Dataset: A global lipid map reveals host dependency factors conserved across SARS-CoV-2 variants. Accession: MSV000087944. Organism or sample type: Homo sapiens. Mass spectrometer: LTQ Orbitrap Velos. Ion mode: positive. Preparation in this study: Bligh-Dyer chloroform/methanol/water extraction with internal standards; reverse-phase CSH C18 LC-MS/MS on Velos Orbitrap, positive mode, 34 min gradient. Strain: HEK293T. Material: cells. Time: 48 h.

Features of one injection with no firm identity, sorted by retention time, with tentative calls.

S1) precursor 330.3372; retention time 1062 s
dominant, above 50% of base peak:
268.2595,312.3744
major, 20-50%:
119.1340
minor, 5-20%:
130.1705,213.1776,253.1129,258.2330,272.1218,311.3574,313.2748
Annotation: Best ion formula, uncertain: C20H44NO2+. Some main peaks are unassigned, so the spectrum may be mixed.

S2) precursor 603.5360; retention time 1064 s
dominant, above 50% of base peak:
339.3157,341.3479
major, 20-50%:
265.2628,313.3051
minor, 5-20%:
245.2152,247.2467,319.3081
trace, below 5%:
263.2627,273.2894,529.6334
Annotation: Ion formula C39H71O4+; adduct and structure open. A better scan would help confirm this. Some main peaks are unassigned, so the spectrum may be mixed.

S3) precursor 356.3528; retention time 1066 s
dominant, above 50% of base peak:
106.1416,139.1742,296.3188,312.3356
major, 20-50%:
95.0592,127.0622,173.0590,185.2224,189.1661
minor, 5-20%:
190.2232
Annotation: Best ion formula, uncertain: C22H46NO2+. Some main peaks are unassigned, so the spectrum may be mixed.

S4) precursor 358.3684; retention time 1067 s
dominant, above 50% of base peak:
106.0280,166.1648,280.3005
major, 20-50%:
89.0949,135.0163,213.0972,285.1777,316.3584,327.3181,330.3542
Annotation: Ion formula C22H48NO2+; adduct and structure open. Some main peaks are unassigned, so the spectrum may be mixed.

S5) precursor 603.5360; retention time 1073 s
dominant, above 50% of base peak:
95.0857 [C7H11+],341.3058 [C21H41O3+],603.5362 [precursor]
major, 20-50%:
97.1014 [C7H13+],109.1014 [C8H13+],123.1172 [C9H15+]
minor, 5-20%:
111.1171 [C8H15+],121.1015 [C9H13+],135.1172 [C10H15+],265.2533 [C18H33O+]
Annotation: Ion C39H71O4+, likely [M+H-H2O]+ of C39H72O5; structure open. Estimated probability 0.90.

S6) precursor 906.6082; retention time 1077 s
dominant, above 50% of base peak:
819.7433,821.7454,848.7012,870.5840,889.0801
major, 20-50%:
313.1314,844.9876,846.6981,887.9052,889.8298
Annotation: Best ion formula, uncertain: C47H89NO13P+. A better scan would help confirm this. Some main peaks are unassigned, so the spectrum may be mixed.

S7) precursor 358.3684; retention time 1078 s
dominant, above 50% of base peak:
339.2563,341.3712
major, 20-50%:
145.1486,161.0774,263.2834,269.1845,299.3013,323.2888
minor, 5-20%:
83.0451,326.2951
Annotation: Best ion formula, uncertain: C22H48NO2+.

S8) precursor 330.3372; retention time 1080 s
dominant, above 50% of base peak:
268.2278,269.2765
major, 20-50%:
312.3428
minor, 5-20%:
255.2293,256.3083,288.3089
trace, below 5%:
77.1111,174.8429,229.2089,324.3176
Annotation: Best ion formula, uncertain: C20H44NO2+. Some main peaks are unassigned, so the spectrum may be mixed.

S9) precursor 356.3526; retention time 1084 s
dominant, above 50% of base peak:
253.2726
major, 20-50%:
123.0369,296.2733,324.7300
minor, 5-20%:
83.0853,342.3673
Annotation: Best ion formula, uncertain: C22H46NO2+. Some main peaks are unassigned, so the spectrum may be mixed.

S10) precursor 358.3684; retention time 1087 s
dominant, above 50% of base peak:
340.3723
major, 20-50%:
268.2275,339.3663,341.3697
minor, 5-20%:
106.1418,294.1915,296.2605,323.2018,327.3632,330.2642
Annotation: Best ion formula, uncertain: C22H48NO2+. Some main peaks are unassigned, so the spectrum may be mixed.

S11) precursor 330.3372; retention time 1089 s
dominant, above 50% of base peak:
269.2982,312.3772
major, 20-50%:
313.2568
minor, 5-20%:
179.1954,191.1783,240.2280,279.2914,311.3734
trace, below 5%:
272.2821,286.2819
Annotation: Best ion formula, uncertain: C20H44NO2+. Some main peaks are unassigned, so the spectrum may be mixed.

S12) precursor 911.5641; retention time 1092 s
dominant, above 50% of base peak:
283.0159,651.6315 [C42H83O4+]
major, 20-50%:
629.6021
minor, 5-20%:
669.6411
trace, below 5%:
627.4315
Annotation: Tentatively the lipid PI 38:3 (C47H85O13P, [M+Na]+). Estimated probability 0.67.

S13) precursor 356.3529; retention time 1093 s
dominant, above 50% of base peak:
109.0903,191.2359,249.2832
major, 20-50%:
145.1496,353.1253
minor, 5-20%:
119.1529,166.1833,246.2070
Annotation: Ion formula C22H46NO2+; adduct and structure open. Some main peaks are unassigned, so the spectrum may be mixed.

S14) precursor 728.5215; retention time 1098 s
dominant, above 50% of base peak:
146.9822 [C2H5NaO4P+],545.4556
major, 20-50%:
523.4736 [C33H63O4+],669.4486 [C35H67NaO8P+ (loss of C3H9N)]
minor, 5-20%:
728.5208 [precursor]
trace, below 5%:
211.2064,413.2074,441.2388
Annotation: Ion C38H76NNaO8P+, likely [M+Na]+ of C38H76NO8P; structure open. Estimated probability 0.90.

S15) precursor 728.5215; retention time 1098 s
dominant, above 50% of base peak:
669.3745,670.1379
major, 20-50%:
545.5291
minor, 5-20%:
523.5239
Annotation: Ion formula C38H76NNaO8P+; adduct and structure open. A better scan would help confirm this. Some main peaks are unassigned, so the spectrum may be mixed.

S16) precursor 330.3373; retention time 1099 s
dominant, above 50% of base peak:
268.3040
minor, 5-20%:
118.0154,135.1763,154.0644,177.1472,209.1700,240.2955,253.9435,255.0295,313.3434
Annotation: Ion formula C20H44NO2+; adduct and structure open. Some main peaks are unassigned, so the spectrum may be mixed.

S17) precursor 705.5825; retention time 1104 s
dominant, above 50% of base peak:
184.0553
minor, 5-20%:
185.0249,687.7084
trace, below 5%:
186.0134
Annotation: Best ion formula, uncertain: C47H77O4+. A better scan would help confirm this. Some main peaks are unassigned, so the spectrum may be mixed.

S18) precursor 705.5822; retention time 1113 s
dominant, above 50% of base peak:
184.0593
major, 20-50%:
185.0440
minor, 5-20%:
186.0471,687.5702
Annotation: Best ion formula, uncertain: C47H77O4+. A better scan would help confirm this. Some main peaks are unassigned, so the spectrum may be mixed.

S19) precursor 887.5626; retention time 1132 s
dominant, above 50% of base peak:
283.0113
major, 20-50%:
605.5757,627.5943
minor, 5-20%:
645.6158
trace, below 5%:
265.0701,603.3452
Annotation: Best ion formula, uncertain: C45H85NaO13P+. A better scan would help confirm this.

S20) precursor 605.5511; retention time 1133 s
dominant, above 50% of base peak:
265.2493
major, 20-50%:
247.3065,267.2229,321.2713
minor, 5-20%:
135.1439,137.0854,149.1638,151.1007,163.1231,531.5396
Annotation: Best ion formula, uncertain: C39H73O4+. Some main peaks are unassigned, so the spectrum may be mixed.

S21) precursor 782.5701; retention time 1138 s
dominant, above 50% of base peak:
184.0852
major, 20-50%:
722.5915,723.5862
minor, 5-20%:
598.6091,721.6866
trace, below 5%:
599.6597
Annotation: Best ion formula, uncertain: C44H81NO8P+.

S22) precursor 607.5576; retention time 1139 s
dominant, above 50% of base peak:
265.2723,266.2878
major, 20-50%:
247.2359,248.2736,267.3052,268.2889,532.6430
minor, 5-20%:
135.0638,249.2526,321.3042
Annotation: Best ion formula, uncertain: C39H73O4+. The selected precursor is its M+2 isotope peak.

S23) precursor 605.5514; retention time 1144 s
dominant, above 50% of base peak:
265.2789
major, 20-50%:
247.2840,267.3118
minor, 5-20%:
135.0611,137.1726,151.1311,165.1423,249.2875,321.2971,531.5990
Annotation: Best ion formula, uncertain: C39H73O4+. Some main peaks are unassigned, so the spectrum may be mixed.

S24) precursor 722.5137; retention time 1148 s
dominant, above 50% of base peak:
364.2865 [C22H38NO3+]
major, 20-50%:
359.3417
minor, 5-20%:
184.0862,185.1095,364.8990,598.5914,704.5701
trace, below 5%:
186.1516,542.6610,705.5968
Annotation: Best ion formula, uncertain: C41H73NO7P+. A better scan would help confirm this. Estimated probability 0.75.

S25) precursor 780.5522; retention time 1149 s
dominant, above 50% of base peak:
146.9821 [C2H5NaO4P+],597.4869
major, 20-50%:
575.5048 [C37H67O4+],721.4794 [C39H71NaO8P+ (loss of C3H9N)]
minor, 5-20%:
780.5533 [precursor]
trace, below 5%:
184.0738,465.2384
Annotation: Ion C42H80NNaO8P+, likely [M+Na]+ of C42H80NO8P; structure open. Estimated probability 0.83.

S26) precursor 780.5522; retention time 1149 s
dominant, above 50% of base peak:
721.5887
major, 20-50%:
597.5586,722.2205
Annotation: Best ion formula, uncertain: C42H80NNaO8P+. A better scan would help confirm this.

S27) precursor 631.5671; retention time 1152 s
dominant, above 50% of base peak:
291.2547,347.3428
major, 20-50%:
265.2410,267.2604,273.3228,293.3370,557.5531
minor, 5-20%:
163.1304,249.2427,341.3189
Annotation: Best ion formula, uncertain: C41H75O4+. Some main peaks are unassigned, so the spectrum may be mixed.

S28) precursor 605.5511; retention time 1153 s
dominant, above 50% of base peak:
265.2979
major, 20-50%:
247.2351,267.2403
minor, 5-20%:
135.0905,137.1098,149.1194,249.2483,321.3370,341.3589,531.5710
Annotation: Best ion formula, uncertain: C39H73O4+. A better scan would help confirm this. Some main peaks are unassigned, so the spectrum may be mixed.

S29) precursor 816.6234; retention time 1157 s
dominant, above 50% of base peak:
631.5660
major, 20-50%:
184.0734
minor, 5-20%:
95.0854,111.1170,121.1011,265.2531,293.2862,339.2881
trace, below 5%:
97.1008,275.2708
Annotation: Low-mass fragments fit 121.1011 C9H13+, 111.1170 C8H15+, 95.0854 C7H11+.

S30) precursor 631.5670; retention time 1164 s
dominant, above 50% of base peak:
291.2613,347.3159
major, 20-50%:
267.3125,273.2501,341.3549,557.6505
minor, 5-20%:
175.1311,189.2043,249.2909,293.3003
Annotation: Best ion formula, uncertain: C41H75O4+. Some main peaks are unassigned, so the spectrum may be mixed.
